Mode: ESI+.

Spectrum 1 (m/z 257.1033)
83.050:1 93.070:1 95.086:1 97.065:1 105.070:1 107.086:1 109.065:1 109.101:1 119.086:1 123.081:3 133.065:1 133.101:1 137.096:1 151.112:1 159.092:1 161.096:2[C11H13O+] 165.091:1 171.079:1 175.112:1 179.107:2 183.102:10 186.103:37[C11H12N3+] 193.122:1 197.117:1 207.101:3 211.132:2 214.097:22[C12H12N3O+] 221.117:2 229.061:1 239.126:1 257.103:100[C13H13N4O2+ (precursor)]
Result: Tentatively Lumiflavin, Cc1cc2nc3c(O)nc(=O)nc-3n(C)c2cc1C or a related isomer (C13H12N4O2, [M+H]+). Eluted at 5.6 min.

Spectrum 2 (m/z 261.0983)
95.049:2 107.086:2 135.080:2 137.096:3 157.101:2 159.080:3 172.087:2 174.102:95[C10H12N3+] 177.091:3 200.082:100[C11H10N3O+] 201.127:3 203.106:3 215.143:3 217.108:36[C11H13N4O+] 243.137:4
Result: Ion C12H13N4O3+, likely [M+H]+ of C12H12N4O3; structure open. Eluted at 6.2 min.

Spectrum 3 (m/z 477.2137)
83.050:4 91.055:3 93.070:4 95.050:6[C6H7O+] 95.086:3 107.086:4 109.065:4[C7H9O+] 109.101:3 119.086:16[C9H11+] 121.101:11 123.081:5 135.081:3 137.060:4 137.096:5[C9H13O+] 147.080:100[C10H11O+] 161.096:6[C11H13O+] 165.091:6[C10H13O2+] 186.103:7[C11H12N3+] 214.097:12[C12H12N3O+] 243.087:7[C12H11N4O2+] 257.103:39[C13H13N4O2+] 269.103:75[C14H13N4O2+] 295.119:4[C16H15N4O2+] 297.098:19[C15H13N4O3+] 311.114:4[C16H15N4O3+] 313.129:14[C16H17N4O3+] 339.109:29[C17H15N4O4+] 353.125:6[C18H17N4O4+] 360.134:7[C21H18N3O3+] 393.156:20[C21H21N4O4+] 403.140:68[C22H19N4O4+] 419.261:5 421.150:3 435.203:4 459.201:12[C26H27N4O4+] 477.212:46[C26H29N4O5+ (precursor)]
Result: Ion C26H29N4O5+, likely [M+H]+ of C26H28N4O5; structure open. Eluted at 6.2 min.

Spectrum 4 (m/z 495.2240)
83.050:6[C5H7O+] 95.050:8[C6H7O+] 95.086:5[C7H11+] 107.086:11[C8H11+] 109.065:7[C7H9O+] 109.102:5[C8H13+] 119.086:9[C9H11+] 121.101:5 123.081:5 125.096:9[C8H13O+] 137.060:7[C8H9O2+] 137.096:6[C9H13O+] 147.080:64[C10H11O+] 161.096:5[C11H13O+] 179.107:4[C11H15O2+] 186.103:9[C11H12N3+] 214.098:15[C12H12N3O+] 243.087:10 257.103:62[C13H13N4O2+] 269.103:40[C14H13N4O2+] 295.118:8 297.099:12[C15H13N4O3+] 307.119:9[C17H15N4O2+] 313.129:16[C16H17N4O3+] 323.114:6[C17H15N4O3+] 337.130:9[C18H17N4O3+] 339.109:21[C17H15N4O4+] 353.124:100[C18H17N4O4+] 377.161:5[C21H21N4O3+] 393.156:48[C21H21N4O4+] 403.140:29 435.203:16[C24H27N4O4+] 437.182:6[C23H25N4O5+] 459.202:9[C26H27N4O4+] 477.214:63[C26H29N4O5+] 495.223:7[C26H31N4O6+ (precursor)]
Result: Ion C26H31N4O6+, likely [M+H]+ of C26H30N4O6; structure open. Eluted at 6.2 min.

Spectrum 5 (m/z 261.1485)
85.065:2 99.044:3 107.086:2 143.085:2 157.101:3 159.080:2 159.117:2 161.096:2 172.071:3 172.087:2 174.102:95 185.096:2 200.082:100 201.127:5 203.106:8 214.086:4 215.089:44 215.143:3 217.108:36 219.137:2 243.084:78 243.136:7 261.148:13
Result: Tentative composition C16H21O3+. This spectrum alone may not be enough to confirm it. Eluted at 6.1 min.

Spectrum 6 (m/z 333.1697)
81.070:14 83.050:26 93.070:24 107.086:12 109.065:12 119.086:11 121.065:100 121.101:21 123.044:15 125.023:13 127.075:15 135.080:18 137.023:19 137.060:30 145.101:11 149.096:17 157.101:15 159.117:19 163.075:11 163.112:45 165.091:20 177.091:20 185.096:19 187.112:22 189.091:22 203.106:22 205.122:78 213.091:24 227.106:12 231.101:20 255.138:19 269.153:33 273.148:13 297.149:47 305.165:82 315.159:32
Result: Losses from the precursor: H2O to 315.159, 2 H2O to 297.149, CH2O2 + H2O to 269.153, C6H10O4 to 187.112. Low-mass fragments fit 165.091 C10H13O2+, 163.112 C11H15O+, 159.117 C12H15+, 157.101 C12H13+, 137.060 C8H9O2+, 127.075 C7H11O2+, 125.023 C6H5O3+, 123.044 C7H7O2+, 121.065 C8H9O+, 119.086 C9H11+, 109.065 C7H9O+, 107.086 C8H11+, 93.070 C7H9+. Eluted at 6.1 min.

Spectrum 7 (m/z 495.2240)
83.050:3 95.086:3 97.029:3 107.086:9[C8H11+] 109.065:4 119.086:5[C9H11+] 125.096:8[C8H13O+] 137.060:5[C8H9O2+] 137.096:4 147.080:38[C10H11O+] 179.107:2 186.103:7[C11H12N3+] 214.097:13[C12H12N3O+] 221.117:3 257.103:39[C13H13N4O2+] 269.103:22[C14H13N4O2+] 295.119:6[C16H15N4O2+] 297.098:8[C15H13N4O3+] 297.135:3 307.119:10[C17H15N4O2+] 309.134:5 313.129:7[C16H17N4O3+] 323.114:6[C17H15N4O3+] 325.129:3 335.114:5[C18H15N4O3+] 339.109:12[C17H15N4O4+] 349.166:4 353.124:100[C18H17N4O4+] 377.160:5[C21H21N4O3+] 393.155:45[C21H21N4O4+] 403.140:9 419.171:3 435.203:10[C24H27N4O4+] 437.182:6[C23H25N4O5+] 459.201:3 477.213:40[C26H29N4O5+]
Result: Ion C26H31N4O6+, likely [M+H]+ of C26H30N4O6; structure open. Class: Pteridines and derivatives. Eluted at 6.1 min.

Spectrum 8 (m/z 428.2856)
89.060:3 93.070:3 101.060:4[C5H9O2+] 103.039:16[C4H7O3+] 103.076:18[C5H11O2+] 109.065:3 111.081:6[C7H11O+] 117.055:100[C5H9O3+] 117.091:10[C6H13O2+] 119.086:3 131.070:13[C6H11O3+] 133.101:3 135.080:7 143.085:4 145.101:3 147.080:4 149.096:4 153.091:10[C9H13O2+] 157.101:6[C12H13+] 158.109:10 161.081:6[C7H13O4+] 161.096:7[C11H13O+] 161.117:6[C8H17O3+] 167.107:4 175.096:5[C8H15O4+] 199.148:6[C15H19+] 201.127:8[C14H17O+] 205.123:4[C13H17O2+] 217.159:5[C15H21O+] 227.143:5[C16H19O+] 245.153:17 263.164:18 269.153:3 287.164:5 379.212:7 411.258:4[C19H39O9+]
Result: Ion C19H42NO9+, likely [M+NH4]+ of C19H38O9; structure open. This scan alone may not settle the call. Eluted at 6.0 min.

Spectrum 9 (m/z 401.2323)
83.050:24[C5H7O+] 93.070:40[C7H9+] 95.050:43[C6H7O+] 105.070:16[C8H9+] 107.086:33[C8H11+] 109.065:41[C7H9O+] 111.081:36[C7H11O+] 119.086:23[C9H11+] 121.065:23[C8H9O+] 121.101:34 125.096:18[C8H13O+] 131.086:59[C10H11+] 133.101:17 135.080:42 137.060:65[C8H9O2+] 143.086:16[C11H11+] 145.101:42 147.080:22[C10H11O+] 149.096:100 151.075:24[C9H11O2+] 153.091:88[C9H13O2+] 157.101:23[C12H13+] 159.117:18[C12H15+] 161.096:20[C11H13O+] 171.117:35[C13H15+] 173.096:49[C12H13O+] 175.112:24[C12H15O+] 187.112:25[C13H15O+] 189.127:25[C13H17O+] 195.117:18[C15H15+] 199.112:16[C14H15O+] 205.122:21[C13H17O2+] 213.127:36[C15H17O+] 229.123:16[C15H17O2+] 231.138:32[C15H19O2+] 257.103:50
Result: Ion C24H33O5+, likely [M+H]+ of C24H32O5; structure open. Eluted at 5.7 min.

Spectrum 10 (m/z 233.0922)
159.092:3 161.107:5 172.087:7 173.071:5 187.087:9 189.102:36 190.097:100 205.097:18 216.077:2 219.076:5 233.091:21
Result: Ion formula C12H13N2O3+; adduct and structure open. This scan alone may not settle the call. Some main peaks are unassigned, so the spectrum may be mixed. Eluted at 6.1 min.

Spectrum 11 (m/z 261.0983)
85.065:2 99.044:4 135.080:2 143.085:2 157.101:3 159.080:3 159.117:2 161.096:2 172.071:2 172.087:2 173.132:2 174.102:98[C10H12N3+] 185.096:2 200.082:100[C11H10N3O+] 201.127:5 203.106:7 214.086:3 215.089:36 215.143:2 217.108:37[C11H13N4O+] 243.084:62 243.136:5 261.095:10
Result: Ion C12H13N4O3+, likely [M+H]+ of C12H12N4O3; structure open. Eluted at 6.1 min.

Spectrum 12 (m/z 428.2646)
101.060:5[C5H9O2+] 103.039:26[C4H7O3+] 103.076:25[C5H11O2+] 111.081:6[C7H11O+] 115.076:3 117.055:100[C5H9O3+] 117.091:13[C6H13O2+] 119.086:4 131.070:13[C6H11O3+] 133.101:4 135.080:8 143.086:4[C11H11+] 145.101:4 147.080:4[C10H11O+] 149.096:4 153.091:12[C9H13O2+] 157.101:7[C12H13+] 158.109:10 161.081:8[C7H13O4+] 161.096:8[C11H13O+] 161.117:9[C8H17O3+] 167.107:4[C10H15O2+] 175.096:5[C8H15O4+] 175.133:4 199.148:6[C15H19+] 201.127:8[C14H17O+] 205.123:5[C13H17O2+] 217.158:4[C15H21O+] 219.159:3 227.143:6[C16H19O+] 245.153:18 263.164:19[C16H23O3+] 269.153:3 287.164:5 379.212:6[C21H31O6+] 411.258:4
Result: Ion C22H38NO7+, likely [M+NH4]+ of C22H34O7; structure open. Eluted at 6.0 min.

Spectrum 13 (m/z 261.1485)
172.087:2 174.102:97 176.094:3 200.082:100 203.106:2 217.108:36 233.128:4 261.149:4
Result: Ion formula C16H21O3+; adduct and structure open. Another ion of the same compound would help confirm this. Eluted at 6.0 min.

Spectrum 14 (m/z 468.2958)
83.050:20[C5H7O+] 93.070:31[C7H9+] 95.050:29[C6H7O+] 107.086:19[C8H11+] 109.065:30[C7H9O+] 111.081:19[C7H11O+] 119.086:17[C9H11+] 121.065:18[C8H9O+] 121.101:20 123.081:15 131.086:37[C10H11+] 135.081:32 137.060:61[C8H9O2+] 145.101:33 147.081:16[C10H11O+] 149.096:100 151.075:21[C9H11O2+] 153.091:63[C9H13O2+] 157.101:18[C12H13+] 159.117:15[C12H15+] 161.096:18[C11H13O+] 171.117:29[C13H15+] 173.096:42[C12H13O+] 175.112:22[C12H15O+] 187.112:19[C13H15O+] 189.127:23[C13H17O+] 205.122:23[C13H17O2+] 213.127:41[C15H17O+] 229.122:14[C15H17O2+] 231.138:64[C15H19O2+] 249.148:13[C15H21O3+] 283.169:18 301.180:41 365.211:19[C24H29O3+] 383.222:27[C24H31O4+] 401.233:21[C24H33O5+]
Result: Tentative composition C25H42NO7+. Eluted at 6.1 min.

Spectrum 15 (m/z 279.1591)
83.050:23[C5H7O+] 85.065:18[C5H9O+] 87.045:22[C4H7O2+] 95.050:11[C6H7O+] 99.044:29[C5H7O2+] 105.070:8[C8H9+] 107.086:11[C8H11+] 109.065:23[C7H9O+] 113.060:8[C6H9O2+] 119.086:10[C9H11+] 123.081:10 125.096:8[C8H13O+] 133.101:10 135.080:9 137.096:13[C9H13O+] 145.086:100 149.096:8 151.075:11[C9H11O2+] 157.101:10[C12H13+] 159.117:9[C12H15+] 161.096:11[C11H13O+] 165.091:12[C10H13O2+] 173.132:8[C13H17+] 175.112:15[C12H15O+] 201.102:10 201.127:13[C14H17O+] 203.106:16[C13H15O2+] 215.143:9[C15H19O+] 219.137:14[C14H19O2+] 221.117:10[C13H17O3+] 233.127:9 233.153:9[C15H21O2+] 243.138:15[C16H19O2+] 261.122:60 261.149:21[C16H21O3+] 279.159:25[C16H23O4+ (precursor)]
Result: Ion C16H23O4+, likely [M+H]+ of C16H22O4; structure open. Eluted at 5.7 min.

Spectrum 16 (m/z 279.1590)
81.070:6[C6H9+] 83.050:18[C5H7O+] 93.070:9[C7H9+] 95.050:5[C6H7O+] 97.065:29[C6H9O+] 99.044:11[C5H7O2+] 109.065:6[C7H9O+] 125.060:8[C7H9O2+] 137.060:10[C8H9O2+] 139.039:7[C7H7O3+] 141.054:66[C7H9O3+] 149.060:31[C9H9O2+] 153.055:8[C8H9O3+] 159.080:7[C11H11O+] 159.117:19[C12H15+] 165.054:19[C9H9O3+] 167.070:11[C9H11O3+] 173.096:8[C12H13O+] 177.091:13[C11H13O2+] 181.049:7[C9H9O4+] 187.112:19[C13H15O+] 191.070:6[C11H11O3+] 193.049:39[C10H9O4+] 197.096:5[C14H13O+] 201.091:13[C13H13O2+] 205.086:9[C12H13O3+] 205.122:15[C13H17O2+] 215.106:93[C14H15O2+] 219.101:9[C13H15O3+] 225.091:9 233.117:71[C14H17O3+] 233.151:6 243.101:72 261.112:100 261.146:8 279.157:7[C16H23O4+ (precursor)]
Result: Ion formula C16H23O4+; adduct and structure open. Eluted at 6.5 min.

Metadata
Source given for the study: Bacillariophyta
Instrument: Q Exactive
Study design: The design appears to include several culture groups (coded 1, 2 and C) with blanks and a pooled QC.
Preparation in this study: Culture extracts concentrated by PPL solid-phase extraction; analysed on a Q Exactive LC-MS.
Extract: PPL solid-phase extraction
Data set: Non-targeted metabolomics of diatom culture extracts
